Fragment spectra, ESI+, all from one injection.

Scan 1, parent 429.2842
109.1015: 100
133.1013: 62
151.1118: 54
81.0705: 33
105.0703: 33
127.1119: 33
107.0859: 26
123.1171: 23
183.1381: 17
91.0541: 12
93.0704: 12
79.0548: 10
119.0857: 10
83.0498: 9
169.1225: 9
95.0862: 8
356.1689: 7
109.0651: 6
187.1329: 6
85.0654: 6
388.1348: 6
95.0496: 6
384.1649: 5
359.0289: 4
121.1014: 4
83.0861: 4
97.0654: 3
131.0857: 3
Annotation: Ion C23H41O7+, likely [M+H]+ of C23H40O7; structure open. Estimated probability 0.83. tR 12.0 min.
Peak formulas, by exact mass: 79.0548 C6H7+; 81.0705 C6H9+; 83.0498 C5H7O+; 85.0654 C5H9O+; 91.0541 C7H7+; 93.0704 C7H9+; 95.0496 C6H7O+; 95.0862 C7H11+; 105.0703 C8H9+; 107.0859 C8H11+; 109.0651 C7H9O+; 109.1015 C8H13+; 119.0857 C9H11+; 123.1171 C9H15+; 127.1119 C8H15O+; 133.1013 C10H13+; 151.1118 C10H15O+; 169.1225 C10H17O2+; 183.1381 C11H19O2+; 187.1329 C10H19O3+
Possible structures for C23H40O7 [M+H]+ (probability): CCCCCC(CC(O)CC(=O)OC(CC=CC(=O)OC)CCCCC)OC(C)=O (in silico) 0.06; CCCCCC1CC(OC)CC(=O)OC(CCCCC)CC(OC(C)=O)CC(=O)O1 (in silico) 0.04; not listed 0.90

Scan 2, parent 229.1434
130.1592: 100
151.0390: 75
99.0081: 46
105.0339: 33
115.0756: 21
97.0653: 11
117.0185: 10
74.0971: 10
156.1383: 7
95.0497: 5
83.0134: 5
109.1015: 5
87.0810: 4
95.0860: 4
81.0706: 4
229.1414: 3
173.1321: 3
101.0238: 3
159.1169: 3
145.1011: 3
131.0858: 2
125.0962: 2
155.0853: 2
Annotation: Ion C12H21O4+, likely [M+H]+ of C12H20O4; structure open. tR 11.8 min.

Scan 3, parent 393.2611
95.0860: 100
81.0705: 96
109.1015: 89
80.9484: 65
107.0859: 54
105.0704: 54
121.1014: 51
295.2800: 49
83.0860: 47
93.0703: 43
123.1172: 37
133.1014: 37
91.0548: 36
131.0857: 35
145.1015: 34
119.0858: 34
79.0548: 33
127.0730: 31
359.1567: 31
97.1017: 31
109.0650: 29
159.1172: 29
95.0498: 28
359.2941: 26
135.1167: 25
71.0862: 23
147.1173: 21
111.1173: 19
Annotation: By mass alone: 159.1172 C12H15+, 147.1173 C11H15+, 145.1015 C11H13+, 135.1167 C10H15+, 133.1014 C10H13+, 131.0857 C10H11+, 123.1172 C9H15+, 121.1014 C9H13+, 119.0858 C9H11+, 111.1173 C8H15+, 109.1015 C8H13+, 109.0650 C7H9O+, 107.0859 C8H11+, 105.0704 C8H9+, 97.1017 C7H13+, 95.0860 C7H11+, 95.0498 C6H7O+, 93.0703 C7H9+, 91.0548 C7H7+, 83.0860 C6H11+, 81.0705 C6H9+, 79.0548 C6H7+, 71.0862 C5H11+. Commonly read as 91.0548 (benzyl or tropylium), though other structures fit. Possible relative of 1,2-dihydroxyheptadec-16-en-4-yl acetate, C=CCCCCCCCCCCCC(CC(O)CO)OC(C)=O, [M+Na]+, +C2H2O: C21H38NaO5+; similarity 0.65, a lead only. tR 12.0 min.

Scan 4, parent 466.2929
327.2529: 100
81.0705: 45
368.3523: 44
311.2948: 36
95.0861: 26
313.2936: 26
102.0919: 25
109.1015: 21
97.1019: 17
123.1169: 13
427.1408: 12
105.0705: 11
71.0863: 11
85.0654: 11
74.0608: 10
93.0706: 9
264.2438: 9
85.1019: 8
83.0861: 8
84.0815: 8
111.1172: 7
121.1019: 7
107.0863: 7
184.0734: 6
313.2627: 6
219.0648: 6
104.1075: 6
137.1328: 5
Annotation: By mass alone: 137.1328 C10H17+, 123.1169 C9H15+, 121.1019 C9H13+, 111.1172 C8H15+, 109.1015 C8H13+, 107.0863 C8H11+, 105.0705 C8H9+, 104.1075 C5H14NO+, 102.0919 C5H12NO+, 97.1019 C7H13+, 95.0861 C7H11+, 93.0706 C7H9+, 85.1019 C6H13+, 85.0654 C5H9O+, 84.0815 C5H10N+, 83.0861 C6H11+, 81.0705 C6H9+. tR 11.9 min.

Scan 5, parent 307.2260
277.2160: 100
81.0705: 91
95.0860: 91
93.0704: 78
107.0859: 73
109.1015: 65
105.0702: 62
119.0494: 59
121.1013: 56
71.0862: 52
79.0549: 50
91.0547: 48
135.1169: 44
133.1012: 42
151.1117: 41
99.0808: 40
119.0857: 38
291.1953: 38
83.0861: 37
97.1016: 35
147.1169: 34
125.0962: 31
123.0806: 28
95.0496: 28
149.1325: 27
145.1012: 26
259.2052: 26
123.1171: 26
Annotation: Tentatively the lipid MG 16:3 (C19H32O4, [M+H-H2O]+). Estimated probability 0.56. tR 11.6 min.
Peak formulas, by exact mass: 71.0862 C5H11+; 79.0549 C6H7+; 81.0705 C6H9+; 83.0861 C6H11+; 91.0547 C7H7+; 93.0704 C7H9+; 95.0496 C6H7O+; 95.0860 C7H11+; 97.1016 C7H13+; 99.0808 C6H11O+; 105.0702 C8H9+; 107.0859 C8H11+; 109.1015 C8H13+; 119.0494 C8H7O+; 119.0857 C9H11+; 121.1013 C9H13+; 123.0806 C8H11O+; 123.1171 C9H15+; 125.0962 C8H13O+; 133.1012 C10H13+; 135.1169 C10H15+; 145.1012 C11H13+; 147.1169 C11H15+; 149.1325 C11H17+; 151.1117 C10H15O+; 277.2160 C18H29O2+ loss of CH2O; 291.1953 C18H27O3+ loss of CH4

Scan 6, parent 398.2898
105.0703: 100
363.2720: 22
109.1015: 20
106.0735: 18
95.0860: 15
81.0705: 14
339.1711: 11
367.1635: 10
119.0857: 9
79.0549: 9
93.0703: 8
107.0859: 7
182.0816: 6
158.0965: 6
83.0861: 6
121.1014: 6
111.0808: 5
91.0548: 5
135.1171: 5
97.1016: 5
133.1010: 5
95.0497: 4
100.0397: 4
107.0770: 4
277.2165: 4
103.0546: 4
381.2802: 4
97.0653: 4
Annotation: Formula candidates: C22H40NO5+, score 0.61. Under C22H40NO5+: fragments: 277.2165 C18H29O2+, 182.0816 C9H12NO3+, 158.0965 C11H12N+, 135.1171 C10H15+, 133.1010 C10H13+, 121.1014 C9H13+, 119.0857 C9H11+, 111.0808 C7H11O+, 109.1015 C8H13+, 107.0859 C8H11+, 105.0703 C8H9+, 103.0546 C8H7+, 97.1016 C7H13+, 95.0860 C7H11+, 95.0497 C6H7O+, 93.0703 C7H9+, 91.0548 C7H7+, 83.0861 C6H11+, 81.0705 C6H9+, 79.0549 C6H7+. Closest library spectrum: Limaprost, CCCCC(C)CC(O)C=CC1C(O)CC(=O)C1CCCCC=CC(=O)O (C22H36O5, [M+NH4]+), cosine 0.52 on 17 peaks; too weak to name it. tR 11.9 min.

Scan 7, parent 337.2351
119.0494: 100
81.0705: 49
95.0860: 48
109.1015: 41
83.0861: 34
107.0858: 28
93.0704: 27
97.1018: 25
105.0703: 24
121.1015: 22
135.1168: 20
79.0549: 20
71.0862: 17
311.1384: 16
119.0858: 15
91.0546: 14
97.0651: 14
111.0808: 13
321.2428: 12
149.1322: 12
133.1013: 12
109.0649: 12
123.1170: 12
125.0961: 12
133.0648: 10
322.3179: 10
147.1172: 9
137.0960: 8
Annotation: Best ion formula, uncertain: C18H34NaO4+. The call may need more than this one scan. Estimated probability 0.61. tR 12.1 min.
Peak formulas, by exact mass: 71.0862 C5H11+; 79.0549 C6H7+; 81.0705 C6H9+; 83.0861 C6H11+; 91.0546 C7H7+; 93.0704 C7H9+; 95.0860 C7H11+; 97.0651 C6H9O+; 97.1018 C7H13+; 105.0703 C8H9+; 107.0858 C8H11+; 109.0649 C7H9O+; 109.1015 C8H13+; 111.0808 C7H11O+; 119.0494 C8H7O+; 119.0858 C9H11+; 121.1015 C9H13+; 123.1170 C9H15+; 125.0961 C8H13O+; 133.0648 C9H9O+; 133.1013 C10H13+; 135.1168 C10H15+; 137.0960 C9H13O+; 147.1172 C11H15+; 149.1322 C11H17+

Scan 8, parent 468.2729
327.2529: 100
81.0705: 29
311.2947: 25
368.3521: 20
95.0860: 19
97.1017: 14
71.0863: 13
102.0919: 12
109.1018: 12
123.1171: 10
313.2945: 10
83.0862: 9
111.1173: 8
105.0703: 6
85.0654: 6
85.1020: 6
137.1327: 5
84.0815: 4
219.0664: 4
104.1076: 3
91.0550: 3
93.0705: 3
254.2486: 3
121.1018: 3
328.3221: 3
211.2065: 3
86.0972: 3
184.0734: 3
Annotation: Ion C21H43NO8P+, likely [M+H]+ of C21H42NO8P; structure open. Class: Glycerophospholipids. Estimated probability 0.85. tR 11.9 min.
Peak formulas, by exact mass: 71.0863 C5H11+; 81.0705 C6H9+; 83.0862 C6H11+; 84.0815 C5H10N+; 85.0654 C5H9O+; 85.1020 C6H13+; 95.0860 C7H11+; 97.1017 C7H13+; 102.0919 C5H12NO+; 105.0703 C8H9+; 109.1018 C8H13+; 111.1173 C8H15+; 123.1171 C9H15+; 137.1327 C10H17+; 219.0664 C12H11O4+; 311.2947 C20H39O2+; 327.2529 C19H35O4+

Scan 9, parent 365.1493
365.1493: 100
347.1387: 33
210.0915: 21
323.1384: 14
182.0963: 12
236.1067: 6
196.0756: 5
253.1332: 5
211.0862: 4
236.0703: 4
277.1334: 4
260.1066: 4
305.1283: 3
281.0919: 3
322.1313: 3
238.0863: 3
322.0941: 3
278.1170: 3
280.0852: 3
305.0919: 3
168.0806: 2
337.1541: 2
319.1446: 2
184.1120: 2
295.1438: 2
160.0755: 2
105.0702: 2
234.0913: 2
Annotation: Ion C21H21N2O4+, likely [M+H]+ of C21H20N2O4; structure open. Estimated probability 0.88. tR 11.8 min.
Peak formulas, by exact mass: 105.0702 C8H9+; 160.0755 C10H10NO+; 168.0806 C12H10N+; 182.0963 C13H12N+; 184.1120 C13H14N+; 196.0756 C13H10NO+; 210.0915 C14H12NO+; 211.0862 C13H11N2O+; 234.0913 C16H12NO+; 236.0703 C15H10NO2+; 236.1067 C16H14NO+; 238.0863 C15H12NO2+; 253.1332 C16H17N2O+; 277.1334 C18H17N2O+ loss of C3H4O3; 281.0919 C16H13N2O3+ loss of C5H8O; 295.1438 C18H19N2O2+ loss of C3H2O2; 305.0919 C18H13N2O3+ loss of C3H8O; 305.1283 C19H17N2O2+ loss of C2H4O2; 319.1446 C20H19N2O2+ loss of CH2O2; 347.1387 C21H19N2O3+ loss of H2O; 365.1493 C21H21N2O4+ precursor

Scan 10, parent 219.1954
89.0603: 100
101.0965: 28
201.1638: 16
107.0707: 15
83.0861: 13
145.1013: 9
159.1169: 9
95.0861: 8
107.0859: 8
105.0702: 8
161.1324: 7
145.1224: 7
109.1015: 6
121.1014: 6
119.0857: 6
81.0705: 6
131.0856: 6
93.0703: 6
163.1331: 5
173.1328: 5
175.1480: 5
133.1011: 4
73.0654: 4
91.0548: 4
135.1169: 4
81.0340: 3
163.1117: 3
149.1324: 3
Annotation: [M+H]+ of C12H26O3; a weak lead is 1-[2-(2-butoxyethoxy)ethoxy]butane, CCCCOCCOCCOCCCC or something close to it. Estimated probability 0.50. tR 11.8 min.
Peak formulas, by exact mass: 73.0654 C4H9O+; 81.0705 C6H9+; 83.0861 C6H11+; 93.0703 C7H9+; 95.0861 C7H11+; 101.0965 C6H13O+; 107.0707 C4H11O3+; 107.0859 C8H11+; 109.1015 C8H13+; 121.1014 C9H13+ loss of C3H14O3; 145.1224 C8H17O2+ loss of C4H10O; 163.1331 C8H19O3+ loss of C4H8

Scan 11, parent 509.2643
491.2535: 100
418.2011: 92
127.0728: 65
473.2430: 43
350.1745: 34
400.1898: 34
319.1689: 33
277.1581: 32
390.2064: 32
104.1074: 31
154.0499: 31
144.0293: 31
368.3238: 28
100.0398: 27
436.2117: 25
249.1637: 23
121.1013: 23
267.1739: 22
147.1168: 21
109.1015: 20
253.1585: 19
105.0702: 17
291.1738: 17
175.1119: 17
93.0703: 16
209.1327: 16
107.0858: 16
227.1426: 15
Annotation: Ion C29H37N2O6+, likely [M+H]+ of C29H36N2O6; structure open. Estimated probability 0.85. tR 11.9 min.
Peak formulas, by exact mass: 93.0703 C7H9+; 100.0398 C4H6NO2+; 104.1074 C5H14NO+; 105.0702 C8H9+; 107.0858 C8H11+; 109.1015 C8H13+; 121.1013 C9H13+; 144.0293 C5H6NO4+; 147.1168 C11H15+; 154.0499 C7H8NO3+; 175.1119 C12H15O+; 209.1327 C16H17+; 227.1426 C16H19O+; 249.1637 C19H21+; 253.1585 C18H21O+; 390.2064 C25H28NO3+; 400.1898 C23H28O6+•; 418.2011 C26H28NO4+ loss of C3H9NO2; 436.2117 C26H30NO5+ loss of C3H7NO; 473.2430 C29H33N2O4+ loss of 2 H2O; 491.2535 C29H35N2O5+ loss of H2O

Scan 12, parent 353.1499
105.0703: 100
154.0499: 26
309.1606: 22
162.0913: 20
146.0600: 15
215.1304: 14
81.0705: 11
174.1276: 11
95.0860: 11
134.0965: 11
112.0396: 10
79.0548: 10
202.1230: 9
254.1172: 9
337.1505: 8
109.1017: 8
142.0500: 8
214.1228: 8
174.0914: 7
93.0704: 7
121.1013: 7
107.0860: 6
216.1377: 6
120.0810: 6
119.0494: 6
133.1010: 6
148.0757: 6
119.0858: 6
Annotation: Neutral losses: CO2 to 309.1606. Formula candidates: C20H21N2O4+, score 0.78. If right, neutral C20H20N2O4, [M+H]+. Under C20H21N2O4+: main product ions: 309.1606 C19H21N2O2+, 254.1172 C16H16NO2+, 214.1228 C14H16NO+, 202.1230 C13H16NO+, 174.1276 C12H16N+, 174.0914 C11H12NO+, 162.0913 C10H12NO+, 154.0499 C7H8NO3+, 148.0757 C9H10NO+, 146.0600 C9H8NO+, 142.0500 C6H8NO3+, 134.0965 C9H12N+, 133.1010 C10H13+, 121.1013 C9H13+, 120.0810 C8H10N+, 119.0858 C9H11+, 119.0494 C8H7O+, 112.0396 C5H6NO2+, 109.1017 C8H13+, 107.0860 C8H11+, 105.0703 C8H9+, 95.0860 C7H11+, 93.0704 C7H9+, 81.0705 C6H9+, 79.0548 C6H7+. tR 11.9 min.

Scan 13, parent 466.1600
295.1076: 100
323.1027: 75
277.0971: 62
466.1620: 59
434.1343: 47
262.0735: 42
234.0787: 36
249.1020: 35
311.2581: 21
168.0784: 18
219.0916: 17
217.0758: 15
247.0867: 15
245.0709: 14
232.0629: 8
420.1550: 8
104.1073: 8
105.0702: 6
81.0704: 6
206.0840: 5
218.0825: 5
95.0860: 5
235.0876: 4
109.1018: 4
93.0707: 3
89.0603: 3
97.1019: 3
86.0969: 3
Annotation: Neutral losses: CH4O to 434.1343. Formula candidates: C24H24N3O7+, score 0.52. If right, neutral C24H23N3O7, [M+H]+. Under C24H24N3O7+: peaks explained: 434.1343 C23H20N3O6+, 420.1550 C23H22N3O5+, 323.1027 C18H15N2O4+, 295.1076 C17H15N2O3+, 277.0971 C17H13N2O2+, 249.1020 C16H13N2O+, 247.0867 C16H11N2O+, 245.0709 C16H9N2O+, 235.0876 C15H11N2O+, 219.0916 C15H11N2+, 218.0825 C12H12NO3+, 217.0758 C15H9N2+, 109.1018 C8H13+, 105.0702 C8H9+, 104.1073 C5H14NO+, 95.0860 C7H11+, 81.0704 C6H9+. tR 11.8 min.

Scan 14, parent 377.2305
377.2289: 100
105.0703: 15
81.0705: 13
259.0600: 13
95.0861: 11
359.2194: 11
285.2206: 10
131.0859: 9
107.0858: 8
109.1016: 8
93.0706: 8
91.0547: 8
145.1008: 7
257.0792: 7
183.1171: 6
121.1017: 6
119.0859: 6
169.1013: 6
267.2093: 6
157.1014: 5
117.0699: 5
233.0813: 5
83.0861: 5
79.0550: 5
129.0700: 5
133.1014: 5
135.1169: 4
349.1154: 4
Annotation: By mass alone: 169.1013 C13H13+, 157.1014 C12H13+, 135.1169 C10H15+, 133.1014 C10H13+, 131.0859 C10H11+, 129.0700 C10H9+, 121.1017 C9H13+, 119.0859 C9H11+, 117.0699 C9H9+, 109.1016 C8H13+, 107.0858 C8H11+, 105.0703 C8H9+, 95.0861 C7H11+, 93.0706 C7H9+, 91.0547 C7H7+, 83.0861 C6H11+, 81.0705 C6H9+, 79.0550 C6H7+. Commonly read as 91.0547 (benzyl or tropylium), though other structures fit. tR 11.8 min.

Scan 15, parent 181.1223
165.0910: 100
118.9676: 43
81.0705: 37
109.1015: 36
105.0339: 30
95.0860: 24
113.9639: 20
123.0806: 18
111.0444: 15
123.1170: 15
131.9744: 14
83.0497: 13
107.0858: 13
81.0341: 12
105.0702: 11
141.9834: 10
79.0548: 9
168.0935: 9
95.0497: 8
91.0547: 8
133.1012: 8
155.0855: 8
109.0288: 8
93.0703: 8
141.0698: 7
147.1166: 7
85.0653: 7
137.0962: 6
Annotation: Ion C11H17O2+, likely [M+H]+ of C11H16O2; structure open. Estimated probability 0.76. tR 11.7 min.
Peak formulas, by exact mass: 79.0548 C6H7+; 81.0341 C5H5O+; 81.0705 C6H9+; 83.0497 C5H7O+ loss of C6H10O; 85.0653 C5H9O+ loss of C6H8O; 91.0547 C7H7+ loss of C4H10O2; 93.0703 C7H9+ loss of C4H8O2; 95.0497 C6H7O+ loss of C5H10O; 95.0860 C7H11+ loss of C4H6O2; 105.0702 C8H9+ loss of C3H8O2; 107.0858 C8H11+ loss of C3H6O2; 109.0288 C6H5O2+ loss of C5H12; 109.1015 C8H13+ loss of C3H4O2; 111.0444 C6H7O2+ loss of C5H10; 123.0806 C8H11O+ loss of C3H6O; 123.1170 C9H15+ loss of C2H2O2; 133.1012 C10H13+ loss of CH4O2; 137.0962 C9H13O+ loss of C2H4O; 165.0910 C10H13O2+ loss of CH4

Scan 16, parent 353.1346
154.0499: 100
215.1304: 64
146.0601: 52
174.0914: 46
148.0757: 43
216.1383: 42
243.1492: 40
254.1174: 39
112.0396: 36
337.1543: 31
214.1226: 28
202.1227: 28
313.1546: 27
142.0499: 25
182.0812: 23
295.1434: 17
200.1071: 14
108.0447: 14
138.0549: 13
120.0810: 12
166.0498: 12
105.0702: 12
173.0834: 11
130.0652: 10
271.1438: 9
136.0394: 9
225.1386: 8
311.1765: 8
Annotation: Formula candidates: C16H21N2O7+, score 0.60. If right, neutral C16H20N2O7, [M+H]+. Under C16H21N2O7+: assigned ions: 216.1383 C14H18NO+, 214.1226 C14H16NO+, 202.1227 C13H16NO+, 200.1071 C13H14NO+, 182.0812 C9H12NO3+, 174.0914 C11H12NO+, 166.0498 C8H8NO3+, 154.0499 C7H8NO3+, 148.0757 C9H10NO+, 146.0601 C9H8NO+, 142.0499 C6H8NO3+, 138.0549 C7H8NO2+, 136.0394 C7H6NO2+, 130.0652 C9H8N+, 120.0810 C8H10N+, 112.0396 C5H6NO2+, 108.0447 C6H6NO+, 105.0702 C8H9+. tR 11.7 min.

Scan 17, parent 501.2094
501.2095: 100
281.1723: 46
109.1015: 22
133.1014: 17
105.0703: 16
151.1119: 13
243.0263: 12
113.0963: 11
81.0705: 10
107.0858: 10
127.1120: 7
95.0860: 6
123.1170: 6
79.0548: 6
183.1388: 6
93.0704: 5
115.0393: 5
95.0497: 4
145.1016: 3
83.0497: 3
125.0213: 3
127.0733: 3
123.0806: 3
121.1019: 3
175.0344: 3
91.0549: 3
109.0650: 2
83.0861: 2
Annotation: By mass alone: 151.1119 C10H15O+, 145.1016 C11H13+, 133.1014 C10H13+, 127.1120 C8H15O+, 123.1170 C9H15+, 123.0806 C8H11O+, 121.1019 C9H13+, 115.0393 C5H7O3+, 113.0963 C7H13O+, 109.1015 C8H13+, 109.0650 C7H9O+, 107.0858 C8H11+, 105.0703 C8H9+, 95.0860 C7H11+, 95.0497 C6H7O+, 93.0704 C7H9+, 91.0549 C7H7+, 83.0861 C6H11+, 83.0497 C5H7O+, 81.0705 C6H9+, 79.0548 C6H7+. Formula candidates: C25H34NaO9+, score 0.33. tR 12.1 min.

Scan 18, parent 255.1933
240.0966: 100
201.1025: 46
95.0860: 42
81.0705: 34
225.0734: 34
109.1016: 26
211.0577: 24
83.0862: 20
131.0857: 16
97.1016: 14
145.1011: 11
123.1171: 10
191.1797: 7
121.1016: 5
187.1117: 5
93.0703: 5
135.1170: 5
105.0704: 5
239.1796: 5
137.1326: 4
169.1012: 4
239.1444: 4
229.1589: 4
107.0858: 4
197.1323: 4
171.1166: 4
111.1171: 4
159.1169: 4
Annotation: Not annotated. tR 11.8 min.

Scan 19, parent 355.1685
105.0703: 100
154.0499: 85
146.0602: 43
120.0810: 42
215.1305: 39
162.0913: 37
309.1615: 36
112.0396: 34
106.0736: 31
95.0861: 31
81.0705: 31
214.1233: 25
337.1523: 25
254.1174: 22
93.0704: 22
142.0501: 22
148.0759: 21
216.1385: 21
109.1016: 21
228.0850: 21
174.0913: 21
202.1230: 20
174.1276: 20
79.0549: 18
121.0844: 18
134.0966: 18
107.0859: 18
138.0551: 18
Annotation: Formula candidates: C17H27N2O4S+, score 0.86. If right, neutral C17H26N2O4S, [M+H]+. Under C17H27N2O4S+: fragment formulas: 254.1174 C16H16NO2+, 228.0850 C14H14NS+, 216.1385 C14H18NO+, 214.1233 C14H16NO+, 202.1230 C13H16NO+, 174.1276 C12H16N+, 174.0913 C11H12NO+, 162.0913 C10H12NO+, 154.0499 C7H8NO3+, 148.0759 C9H10NO+, 146.0602 C9H8NO+, 142.0501 C6H8NO3+, 138.0551 C7H8NO2+, 134.0966 C9H12N+, 120.0810 C8H10N+, 112.0396 C5H6NO2+, 109.1016 C8H13+, 107.0859 C8H11+, 105.0703 C8H9+, 95.0861 C7H11+, 93.0704 C7H9+, 81.0705 C6H9+, 79.0549 C6H7+. tR 11.8 min.

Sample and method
Organisms in the study include: Fungi, Bacteria, Eukaryota
Preparation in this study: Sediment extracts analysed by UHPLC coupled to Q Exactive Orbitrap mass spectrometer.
Sample metadata: material: ocean sediment; method: UHPLC Q Exactive Orbitrap
Project: Ocean Sediments
